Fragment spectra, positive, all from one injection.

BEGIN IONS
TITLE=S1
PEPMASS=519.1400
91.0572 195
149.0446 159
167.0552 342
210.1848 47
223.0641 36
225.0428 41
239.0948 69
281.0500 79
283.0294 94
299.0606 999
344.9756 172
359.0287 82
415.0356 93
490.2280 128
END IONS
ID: Reads as siloxane background ion. It comes off at 720 s.

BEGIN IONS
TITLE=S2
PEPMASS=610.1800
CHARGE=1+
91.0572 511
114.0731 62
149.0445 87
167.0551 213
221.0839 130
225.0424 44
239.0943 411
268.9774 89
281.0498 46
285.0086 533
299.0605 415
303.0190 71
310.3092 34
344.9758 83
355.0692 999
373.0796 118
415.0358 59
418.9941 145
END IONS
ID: Reads as siloxane background ion. It comes off at 721 s.

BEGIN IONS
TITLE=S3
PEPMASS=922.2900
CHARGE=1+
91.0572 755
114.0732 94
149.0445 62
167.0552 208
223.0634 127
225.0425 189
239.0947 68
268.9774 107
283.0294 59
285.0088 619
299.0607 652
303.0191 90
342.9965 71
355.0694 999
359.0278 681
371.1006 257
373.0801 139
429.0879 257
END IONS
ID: Reads as siloxane background ion. It comes off at 722 s.

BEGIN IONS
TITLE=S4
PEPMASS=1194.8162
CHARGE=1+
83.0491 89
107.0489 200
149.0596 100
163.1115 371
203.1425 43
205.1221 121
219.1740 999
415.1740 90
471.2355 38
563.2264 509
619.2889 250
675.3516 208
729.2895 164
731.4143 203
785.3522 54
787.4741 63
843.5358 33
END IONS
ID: [M+NH4]+ of C73H108O12, probably Antioxidant 1010, CC(C)(C)c1cc(CCC(=O)OCC(COC(=O)CCc2cc(C(C)(C)C)c(O)c(C(C)(C)C)c2)(COC(=O)CCc2cc(C(C)(C)C)c(O)c(C(C)(C)C)c2)COC(=O)CCc2cc(C(C)(C)C)c(O)c(C(C)(C)C)c2)cc(C(C)(C)C)c1O. It comes off at 722 s.
Peaks: 787.4741 C48H67O9+; 785.3522 C45H53O12+; 731.4143 C44H59O9+; 729.2895 C41H45O12+; 675.3516 C40H51O9+; 415.1740 C23H27O7+; 219.1740 C15H23O+; 205.1221 C13H17O2+; 203.1425 C14H19O+; 163.1115 C11H15O+; 149.0596 C9H9O2+; 107.0489 C7H7O+ hydroxybenzyl; 83.0491 C5H7O+
Candidates for C73H108O12 [M+NH4]+, with the chance of each: Antioxidant 1010, CC(C)(C)c1cc(CCC(=O)OCC(COC(=O)CCc2cc(C(C)(C)C)c(O)c(C(C)(C)C)c2)(COC(=O)CCc2cc(C(C)(C)C)c(O)c(C(C)(C)C)c2)COC(=O)CCc2cc(C(C)(C)C)c(O)c(C(C)(C)C)c2)cc(C(C)(C)C)c1O (0.85); none of these (0.15)

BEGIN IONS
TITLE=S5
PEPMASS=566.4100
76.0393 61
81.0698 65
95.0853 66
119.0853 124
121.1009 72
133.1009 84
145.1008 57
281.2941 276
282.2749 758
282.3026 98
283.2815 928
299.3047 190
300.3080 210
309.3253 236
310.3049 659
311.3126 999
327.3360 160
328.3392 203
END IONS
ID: Fragments with one fitting formula: 145.1008 C11H13+, 133.1009 C10H13+, 121.1009 C9H13+, 119.0853 C9H11+, 95.0853 C7H11+, 81.0698 C6H9+, 76.0393 C2H6NO2+. It comes off at 723 s.

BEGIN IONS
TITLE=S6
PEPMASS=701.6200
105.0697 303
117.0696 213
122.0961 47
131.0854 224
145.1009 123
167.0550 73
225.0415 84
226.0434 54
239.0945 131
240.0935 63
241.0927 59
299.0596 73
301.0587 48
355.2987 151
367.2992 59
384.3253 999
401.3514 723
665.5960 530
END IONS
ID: Best ion formula, uncertain: C44H81N2O4+. It comes off at 724 s.
Peaks: 665.5960 C44H77N2O2+ (loss of 2 H2O); 401.3514 C26H45N2O+; 384.3253 C26H42NO+; 367.2992 C26H39O+; 355.2987 C25H39O+; 145.1009 C11H13+; 131.0854 C10H11+; 122.0961 C8H12N+; 117.0696 C9H9+; 105.0697 C8H9+
Candidates for C44H80N2O4 [M+H]+, with the chance of each: CCCCCCC(O)CCCCCCCCCCC(=O)NCc1cccc(CNC(=O)CCCCCCCCCCC(O)CCCCCC)c1 (0.10); CCCCCCC(O)CCCCCCCCCCC(=O)NCc1ccc(CNC(=O)CCCCCCCCCCC(O)CCCCCC)cc1 (0.08); none of these (0.82)

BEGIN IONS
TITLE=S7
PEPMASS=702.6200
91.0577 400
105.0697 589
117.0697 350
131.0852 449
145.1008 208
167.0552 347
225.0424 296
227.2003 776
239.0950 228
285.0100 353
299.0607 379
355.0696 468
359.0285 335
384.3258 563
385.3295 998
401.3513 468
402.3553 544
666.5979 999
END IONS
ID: Precursor loses 2 H2O to 666.5979. Fragments with one fitting formula: 145.1008 C11H13+, 131.0852 C10H11+, 117.0697 C9H9+, 105.0697 C8H9+. It comes off at 724 s.

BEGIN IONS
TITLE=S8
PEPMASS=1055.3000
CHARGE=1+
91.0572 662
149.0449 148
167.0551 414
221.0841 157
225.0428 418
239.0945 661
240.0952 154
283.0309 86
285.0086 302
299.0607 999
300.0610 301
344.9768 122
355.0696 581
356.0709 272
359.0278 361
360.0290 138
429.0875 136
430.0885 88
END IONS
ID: Reads as siloxane background ion. It comes off at 726 s.

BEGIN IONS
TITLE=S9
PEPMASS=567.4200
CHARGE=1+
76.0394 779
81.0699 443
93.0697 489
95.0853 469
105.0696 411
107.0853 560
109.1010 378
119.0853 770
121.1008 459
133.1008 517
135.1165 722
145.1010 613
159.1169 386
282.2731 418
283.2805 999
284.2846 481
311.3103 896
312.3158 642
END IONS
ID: Ion C40H55O2+, likely [M+H]+ of C40H54O2; structure open. Class: Prenol lipids. A better scan would help confirm this. It comes off at 727 s.
Peaks: 159.1169 C12H15+; 145.1010 C11H13+; 135.1165 C10H15+; 133.1008 C10H13+; 121.1008 C9H13+; 119.0853 C9H11+; 109.1010 C8H13+; 107.0853 C8H11+; 105.0696 C8H9+; 95.0853 C7H11+; 93.0697 C7H9+; 81.0699 C6H9+
Candidates for C40H54O2 [M+H]+, with the chance of each: Diatoxanthin, CC(C#CC1=C(C)CC(O)CC1(C)C)=CC=CC(C)=CC=CC=C(C)C=CC=C(C)C=CC1=C(C)CC(O)CC1(C)C (0.10); none of these (0.90)

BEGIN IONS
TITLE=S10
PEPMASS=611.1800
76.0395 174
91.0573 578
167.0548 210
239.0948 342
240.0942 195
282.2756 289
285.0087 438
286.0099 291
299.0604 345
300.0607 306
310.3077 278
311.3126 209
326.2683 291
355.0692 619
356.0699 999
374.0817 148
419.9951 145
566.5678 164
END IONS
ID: Fragments with one fitting formula: 76.0395 C2H6NO2+. It comes off at 727 s.

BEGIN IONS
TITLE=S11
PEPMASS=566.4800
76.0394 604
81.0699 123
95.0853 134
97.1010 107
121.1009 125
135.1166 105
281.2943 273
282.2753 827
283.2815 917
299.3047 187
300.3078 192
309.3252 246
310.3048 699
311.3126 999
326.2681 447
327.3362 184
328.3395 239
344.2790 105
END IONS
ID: Fragments with one fitting formula: 135.1166 C10H15+, 121.1009 C9H13+, 97.1010 C7H13+, 95.0853 C7H11+, 81.0699 C6H9+, 76.0394 C2H6NO2+. It comes off at 727 s.

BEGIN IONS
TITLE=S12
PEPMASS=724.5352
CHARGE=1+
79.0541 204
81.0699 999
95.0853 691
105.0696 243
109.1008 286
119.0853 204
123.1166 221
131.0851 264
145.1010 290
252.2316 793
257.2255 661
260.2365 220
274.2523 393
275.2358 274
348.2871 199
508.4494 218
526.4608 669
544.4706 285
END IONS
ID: Probably HexCer 35:4;O3, C41H73NO9, as [M+H]+. It comes off at 729 s.
Peaks: 544.4706 C35H62NO3+; 526.4608 C35H60NO2+; 275.2358 C19H31O+; 274.2523 C19H32N+; 260.2365 C18H30N+; 257.2255 C19H29+; 252.2316 C16H30NO+; 145.1010 C11H13+; 131.0851 C10H11+; 123.1166 C9H15+; 119.0853 C9H11+; 109.1008 C8H13+; 105.0696 C8H9+; 95.0853 C7H11+; 81.0699 C6H9+; 79.0541 C6H7+

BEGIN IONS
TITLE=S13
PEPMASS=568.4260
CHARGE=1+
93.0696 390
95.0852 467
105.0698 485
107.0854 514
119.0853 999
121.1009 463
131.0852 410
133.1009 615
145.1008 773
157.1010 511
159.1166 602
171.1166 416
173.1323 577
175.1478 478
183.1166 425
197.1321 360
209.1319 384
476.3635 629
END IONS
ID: Formula candidates: C38H54N3O+, score 0.34. Fragments with one fitting formula: 173.1323 C13H17+, 171.1166 C13H15+, 159.1166 C12H15+, 157.1010 C12H13+, 145.1008 C11H13+, 133.1009 C10H13+, 131.0852 C10H11+, 121.1009 C9H13+, 119.0853 C9H11+, 107.0854 C8H11+, 105.0698 C8H9+, 95.0852 C7H11+, 93.0696 C7H9+. It comes off at 729 s.

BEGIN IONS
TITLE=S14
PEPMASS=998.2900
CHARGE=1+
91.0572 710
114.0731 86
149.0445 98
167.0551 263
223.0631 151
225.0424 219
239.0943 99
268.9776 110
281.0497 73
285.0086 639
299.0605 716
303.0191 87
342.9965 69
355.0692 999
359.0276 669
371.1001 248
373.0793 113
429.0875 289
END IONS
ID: Reads as siloxane background ion. It comes off at 730 s.

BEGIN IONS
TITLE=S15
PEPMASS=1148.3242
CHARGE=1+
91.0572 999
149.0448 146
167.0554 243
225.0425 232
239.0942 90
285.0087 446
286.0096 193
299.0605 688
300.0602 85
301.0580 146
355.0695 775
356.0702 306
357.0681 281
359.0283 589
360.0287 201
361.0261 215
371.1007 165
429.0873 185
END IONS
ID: Reads as siloxane background ion. It comes off at 731 s.

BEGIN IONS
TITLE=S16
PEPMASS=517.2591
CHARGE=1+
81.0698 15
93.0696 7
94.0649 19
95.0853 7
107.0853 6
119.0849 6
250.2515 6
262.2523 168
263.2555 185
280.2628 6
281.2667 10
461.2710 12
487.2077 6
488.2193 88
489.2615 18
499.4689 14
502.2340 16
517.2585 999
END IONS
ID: Best ion formula, uncertain: C33H33N4O2+. It comes off at 732 s.

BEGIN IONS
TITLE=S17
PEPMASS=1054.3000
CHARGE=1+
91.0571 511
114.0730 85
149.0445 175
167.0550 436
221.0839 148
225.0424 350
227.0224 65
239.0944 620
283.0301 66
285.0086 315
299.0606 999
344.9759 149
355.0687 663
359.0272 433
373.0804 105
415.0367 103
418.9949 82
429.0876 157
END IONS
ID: Reads as siloxane background ion. It comes off at 732 s.

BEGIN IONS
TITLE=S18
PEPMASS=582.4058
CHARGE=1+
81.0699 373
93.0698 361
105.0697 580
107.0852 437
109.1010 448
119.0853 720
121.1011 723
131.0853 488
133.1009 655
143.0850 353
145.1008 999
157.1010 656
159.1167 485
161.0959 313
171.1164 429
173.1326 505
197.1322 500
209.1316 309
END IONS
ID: Fragments with one fitting formula: 173.1326 C13H17+, 171.1164 C13H15+, 159.1167 C12H15+, 157.1010 C12H13+, 145.1008 C11H13+, 143.0850 C11H11+, 133.1009 C10H13+, 131.0853 C10H11+, 121.1011 C9H13+, 119.0853 C9H11+, 109.1010 C8H13+, 107.0852 C8H11+, 105.0697 C8H9+, 93.0698 C7H9+, 81.0699 C6H9+. It comes off at 735 s.

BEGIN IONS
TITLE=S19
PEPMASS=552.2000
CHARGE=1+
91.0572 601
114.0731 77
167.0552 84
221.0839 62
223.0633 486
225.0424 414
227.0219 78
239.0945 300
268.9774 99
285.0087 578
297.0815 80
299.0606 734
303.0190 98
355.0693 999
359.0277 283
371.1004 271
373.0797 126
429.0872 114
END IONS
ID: Reads as siloxane background ion. It comes off at 738 s.

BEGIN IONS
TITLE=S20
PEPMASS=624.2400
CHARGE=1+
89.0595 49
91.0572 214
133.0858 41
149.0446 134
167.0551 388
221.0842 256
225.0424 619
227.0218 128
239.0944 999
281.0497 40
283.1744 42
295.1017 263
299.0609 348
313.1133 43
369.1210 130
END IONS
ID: Reads as siloxane background ion. It comes off at 739 s.

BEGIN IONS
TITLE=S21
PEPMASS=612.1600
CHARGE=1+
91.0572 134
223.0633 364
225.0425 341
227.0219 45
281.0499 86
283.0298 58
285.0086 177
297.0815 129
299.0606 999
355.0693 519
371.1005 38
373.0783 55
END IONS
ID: Reads as siloxane background ion. It comes off at 742 s.

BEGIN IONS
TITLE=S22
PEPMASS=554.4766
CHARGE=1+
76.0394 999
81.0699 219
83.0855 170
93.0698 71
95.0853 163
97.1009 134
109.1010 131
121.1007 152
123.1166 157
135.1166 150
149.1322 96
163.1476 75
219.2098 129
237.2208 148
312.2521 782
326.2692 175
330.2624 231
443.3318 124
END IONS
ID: [M+H]+ of C33H63NO5; a weak lead is CC(C)CCCCCCCCCCCC(=O)OC(CCCCCCCCCCC(C)C)CC(=O)NCC(=O)O or something close to it. Class: Carboxylic acids and derivatives. It comes off at 743 s.
Peaks: 330.2624 C18H36NO4+; 326.2692 C19H36NO3+; 312.2521 C18H34NO3+; 237.2208 C16H29O+; 219.2098 C16H27+; 163.1476 C12H19+; 149.1322 C11H17+; 135.1166 C10H15+; 123.1166 C9H15+; 121.1007 C9H13+; 109.1010 C8H13+; 97.1009 C7H13+; 95.0853 C7H11+; 93.0698 C7H9+; 83.0855 C6H11+; 81.0699 C6H9+; 76.0394 C2H6NO2+
Candidates for C33H63NO5 [M+H]+, with the chance of each: Topostin B-553, CCCCCCCCCCCCCC(CC(=O)NCC(=O)O)OC(=O)CCCCCCCCCCCC(C)C (0.10); CC(C)CCCCCCCCCCCC(=O)OC(CCCCCCCCCCC(C)C)CC(=O)NCC(=O)O (0.05); none of these (0.85)

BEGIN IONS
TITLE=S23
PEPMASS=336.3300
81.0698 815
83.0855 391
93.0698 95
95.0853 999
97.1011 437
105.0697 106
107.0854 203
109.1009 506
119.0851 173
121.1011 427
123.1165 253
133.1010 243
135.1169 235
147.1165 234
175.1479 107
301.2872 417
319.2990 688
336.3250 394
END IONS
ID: Fragments with one fitting formula: 135.1169 C10H15+, 133.1010 C10H13+, 123.1165 C9H15+, 121.1011 C9H13+, 119.0851 C9H11+, 109.1009 C8H13+, 107.0854 C8H11+, 105.0697 C8H9+, 97.1011 C7H13+, 95.0853 C7H11+, 93.0698 C7H9+, 83.0855 C6H11+, 81.0698 C6H9+. It comes off at 744 s.

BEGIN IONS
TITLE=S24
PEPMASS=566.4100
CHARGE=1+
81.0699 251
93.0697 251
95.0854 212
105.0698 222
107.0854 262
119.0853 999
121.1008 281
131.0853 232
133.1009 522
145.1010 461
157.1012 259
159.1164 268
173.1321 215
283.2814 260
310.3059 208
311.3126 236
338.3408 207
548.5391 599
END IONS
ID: Fragments with one fitting formula: 173.1321 C13H17+, 159.1164 C12H15+, 157.1012 C12H13+, 145.1010 C11H13+, 133.1009 C10H13+, 131.0853 C10H11+, 121.1008 C9H13+, 119.0853 C9H11+, 107.0854 C8H11+, 105.0698 C8H9+, 95.0854 C7H11+, 93.0697 C7H9+, 81.0699 C6H9+. It comes off at 747 s.

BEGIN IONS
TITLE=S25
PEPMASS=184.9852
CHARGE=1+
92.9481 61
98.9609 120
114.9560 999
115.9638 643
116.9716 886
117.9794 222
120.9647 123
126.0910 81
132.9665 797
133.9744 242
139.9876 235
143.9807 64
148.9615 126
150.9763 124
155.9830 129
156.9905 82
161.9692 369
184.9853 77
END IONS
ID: Reads as inorganic or metal-containing ion. It comes off at 748 s.
